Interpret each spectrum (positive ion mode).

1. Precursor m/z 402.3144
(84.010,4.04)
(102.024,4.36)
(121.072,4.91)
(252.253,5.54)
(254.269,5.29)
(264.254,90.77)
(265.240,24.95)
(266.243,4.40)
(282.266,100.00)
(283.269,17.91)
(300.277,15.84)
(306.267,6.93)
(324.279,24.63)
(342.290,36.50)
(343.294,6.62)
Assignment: Precursor loses C2H4O2 to 342.290. Ranked ion formulas (unconfirmed): C24H40N3O2+ (score 0.60, explains 64%). Top candidate: [M+H]+ of C24H39N3O2. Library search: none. RT 5.7 min.

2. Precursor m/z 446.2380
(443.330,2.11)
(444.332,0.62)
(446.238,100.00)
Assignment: Tentative composition C25H36NO4S+. RT 5.7 min.

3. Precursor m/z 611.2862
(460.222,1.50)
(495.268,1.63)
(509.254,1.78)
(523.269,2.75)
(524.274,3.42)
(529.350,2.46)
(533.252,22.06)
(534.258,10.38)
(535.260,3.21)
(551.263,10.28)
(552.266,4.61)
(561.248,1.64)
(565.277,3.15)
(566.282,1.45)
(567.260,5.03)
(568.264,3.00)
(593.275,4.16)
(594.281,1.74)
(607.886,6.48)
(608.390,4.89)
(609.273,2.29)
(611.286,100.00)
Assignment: Tentative composition C32H44NaO10+. This scan alone may not settle the call. Confidence 0.81. RT 5.7 min.
Annotated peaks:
495.268: C28H40NaO6+
565.277: C31H42NaO8+ loss of CH2O2
593.275: C32H42NaO9+ loss of H2O
611.286: precursor

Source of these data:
Species: Rivulariaceae (cyanobacteria)
MS platform: maXis
Method: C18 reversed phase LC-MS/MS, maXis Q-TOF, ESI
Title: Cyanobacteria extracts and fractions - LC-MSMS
